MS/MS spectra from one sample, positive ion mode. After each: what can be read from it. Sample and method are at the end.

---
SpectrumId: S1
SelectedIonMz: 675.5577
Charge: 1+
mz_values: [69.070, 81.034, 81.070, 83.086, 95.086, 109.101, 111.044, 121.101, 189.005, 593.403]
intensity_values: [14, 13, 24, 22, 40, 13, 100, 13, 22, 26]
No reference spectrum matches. Formula: undetermined. By mass alone: 121.101 C9H13+, 111.044 C6H7O2+, 109.101 C8H13+, 95.086 C7H11+, 83.086 C6H11+, 81.070 C6H9+, 81.034 C5H5O+, 69.070 C5H9+. tR 604 s.

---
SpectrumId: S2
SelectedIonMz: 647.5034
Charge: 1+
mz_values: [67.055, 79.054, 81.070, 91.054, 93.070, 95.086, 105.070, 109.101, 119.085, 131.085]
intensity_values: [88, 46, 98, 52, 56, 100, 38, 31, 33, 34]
Ion C43H67O4+, likely [M+H-H2O]+ of C43H68O5; structure open. tR 604 s.
Peaks:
  m/z 131.085 C10H11+
  m/z 119.085 C9H11+
  m/z 109.101 C8H13+
  m/z 105.070 C8H9+
  m/z 95.086 C7H11+
  m/z 93.070 C7H9+
  m/z 91.054 C7H7+
  m/z 81.070 C6H9+
  m/z 79.054 C6H7+
  m/z 67.055 C5H7+

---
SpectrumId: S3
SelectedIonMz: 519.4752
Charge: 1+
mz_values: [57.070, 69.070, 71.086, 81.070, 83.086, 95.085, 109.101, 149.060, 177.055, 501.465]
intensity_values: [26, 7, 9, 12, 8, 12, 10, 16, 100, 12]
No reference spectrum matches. Formula: undetermined. Precursor loses H2O to 501.465. By mass alone: 109.101 C8H13+, 95.085 C7H11+, 83.086 C6H11+, 81.070 C6H9+, 71.086 C5H11+, 69.070 C5H9+, 57.070 C4H9+. tR 605 s.

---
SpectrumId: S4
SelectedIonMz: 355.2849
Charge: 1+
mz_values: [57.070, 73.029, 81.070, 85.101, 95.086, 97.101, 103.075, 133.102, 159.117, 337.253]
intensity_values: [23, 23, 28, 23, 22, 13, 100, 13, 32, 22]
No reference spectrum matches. Candidate ion formulas, none certain: C21H39O4+ 0.54. Top candidate: [M+H]+ of C21H38O4. If C21H39O4+: peaks explained: 159.117 C12H15+, 133.102 C10H13+, 103.075 C5H11O2+, 97.101 C7H13+, 95.086 C7H11+, 85.101 C6H13+, 81.070 C6H9+, 73.029 C3H5O2+, 57.070 C4H9+. tR 612 s.

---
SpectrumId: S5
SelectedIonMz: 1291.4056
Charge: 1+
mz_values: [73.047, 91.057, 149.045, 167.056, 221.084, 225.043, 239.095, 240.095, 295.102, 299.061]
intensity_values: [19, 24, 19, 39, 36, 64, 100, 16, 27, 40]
Reads as siloxane background ion. tR 618 s.

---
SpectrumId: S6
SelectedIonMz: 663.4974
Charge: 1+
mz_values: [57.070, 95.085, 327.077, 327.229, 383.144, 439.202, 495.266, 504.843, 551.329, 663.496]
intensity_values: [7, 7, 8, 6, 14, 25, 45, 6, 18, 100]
Best ion formula, uncertain: C41H68NaO5+. This ion alone may not settle the call. Some main peaks are unassigned, so the spectrum may be mixed. tR 618 s.

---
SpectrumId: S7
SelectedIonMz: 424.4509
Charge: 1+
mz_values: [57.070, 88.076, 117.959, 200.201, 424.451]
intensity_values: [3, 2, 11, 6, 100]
Best ion formula, uncertain: C28H58NO+. tR 625 s.

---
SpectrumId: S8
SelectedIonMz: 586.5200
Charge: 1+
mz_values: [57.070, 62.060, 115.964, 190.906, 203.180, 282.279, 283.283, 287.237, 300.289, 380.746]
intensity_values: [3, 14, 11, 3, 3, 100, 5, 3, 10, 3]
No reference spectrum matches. Candidate ion formulas, none certain: C38H68NO3+ 0.62. Top candidate: [M+H]+ of C38H67NO3. If C38H68NO3+: fragment formulas: 300.289 C18H38NO2+, 282.279 C18H36NO+, 62.060 C2H8NO+. tR 631 s.

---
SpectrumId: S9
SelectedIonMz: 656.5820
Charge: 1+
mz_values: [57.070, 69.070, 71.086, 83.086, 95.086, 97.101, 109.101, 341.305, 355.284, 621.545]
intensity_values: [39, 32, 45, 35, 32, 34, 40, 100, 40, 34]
Best ion formula, uncertain: C39H78NO6+. tR 634 s.
Peaks:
  m/z 621.545 C39H73O5+ loss of H2O + NH3
  m/z 355.284 C21H39O4+
  m/z 341.305 C21H41O3+
  m/z 109.101 C8H13+
  m/z 97.101 C7H13+
  m/z 95.086 C7H11+
  m/z 83.086 C6H11+
  m/z 71.086 C5H11+
  m/z 69.070 C5H9+
  m/z 57.070 C4H9+

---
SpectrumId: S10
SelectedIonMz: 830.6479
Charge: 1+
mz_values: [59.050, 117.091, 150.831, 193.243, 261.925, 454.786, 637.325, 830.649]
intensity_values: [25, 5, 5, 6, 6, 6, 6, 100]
Tentatively the lipid HexCer 42:3;O2 (C48H89NO8, [M+Na]+). This ion alone may not settle the call. tR 644 s.
Peaks:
  m/z 830.649 precursor
  m/z 117.091 C6H13O2+
  m/z 59.050 C3H7O+

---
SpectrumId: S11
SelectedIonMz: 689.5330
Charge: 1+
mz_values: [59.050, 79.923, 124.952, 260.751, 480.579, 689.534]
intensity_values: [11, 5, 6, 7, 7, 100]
Reads as inorganic or metal-containing ion. tR 646 s.

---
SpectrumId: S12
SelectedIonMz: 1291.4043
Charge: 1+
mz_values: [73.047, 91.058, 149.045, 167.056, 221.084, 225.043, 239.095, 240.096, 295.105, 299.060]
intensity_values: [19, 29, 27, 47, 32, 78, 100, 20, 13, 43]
Reads as siloxane background ion. tR 649 s.

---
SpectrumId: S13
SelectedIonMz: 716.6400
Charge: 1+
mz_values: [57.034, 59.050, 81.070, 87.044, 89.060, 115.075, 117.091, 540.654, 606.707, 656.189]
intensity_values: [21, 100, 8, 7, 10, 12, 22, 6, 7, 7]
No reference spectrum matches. Candidate ion formulas, none certain: C42H86NO7+ 0.90. If C42H86NO7+: fragments: 117.091 C6H13O2+, 115.075 C6H11O2+, 87.044 C4H7O2+, 81.070 C6H9+, 59.050 C3H7O+, 57.034 C3H5O+. tR 701 s.

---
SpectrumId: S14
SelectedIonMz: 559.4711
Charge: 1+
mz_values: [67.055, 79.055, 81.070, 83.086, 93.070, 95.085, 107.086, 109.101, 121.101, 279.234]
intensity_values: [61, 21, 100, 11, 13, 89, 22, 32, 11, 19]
Best ion formula, uncertain: C36H63O4+. tR 704 s.
Peaks:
  m/z 121.101 C9H13+
  m/z 109.101 C8H13+
  m/z 107.086 C8H11+
  m/z 95.085 C7H11+
  m/z 93.070 C7H9+
  m/z 83.086 C6H11+
  m/z 81.070 C6H9+
  m/z 79.055 C6H7+
  m/z 67.055 C5H7+

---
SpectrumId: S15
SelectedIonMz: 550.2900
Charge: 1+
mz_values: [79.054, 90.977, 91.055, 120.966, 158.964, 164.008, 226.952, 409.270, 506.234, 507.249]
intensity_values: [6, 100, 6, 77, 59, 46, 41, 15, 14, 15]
Best ion formula, uncertain: C27H46NNaO7P+. Some main peaks are unassigned, so the spectrum may be mixed. tR 708 s.

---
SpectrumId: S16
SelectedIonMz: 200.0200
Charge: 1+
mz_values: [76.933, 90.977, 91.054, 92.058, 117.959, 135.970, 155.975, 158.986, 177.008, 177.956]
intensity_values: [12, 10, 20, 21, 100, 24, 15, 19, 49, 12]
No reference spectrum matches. Formula: undetermined. tR 708 s.

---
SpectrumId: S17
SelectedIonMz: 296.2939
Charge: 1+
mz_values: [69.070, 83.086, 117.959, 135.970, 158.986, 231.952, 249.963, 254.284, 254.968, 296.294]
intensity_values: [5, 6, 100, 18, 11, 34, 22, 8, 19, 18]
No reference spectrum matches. Formula: undetermined. By mass alone: 83.086 C6H11+, 69.070 C5H9+. tR 710 s.

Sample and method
Organism: Mus musculus
Mass spectrometer: Q Exactive
Extract: methanol-water (4:1)
Treatment: sleep deprivation
Material: serum
Method: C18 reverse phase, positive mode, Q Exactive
Strain: C57BL/6N
Title: ONR Primary - plasma
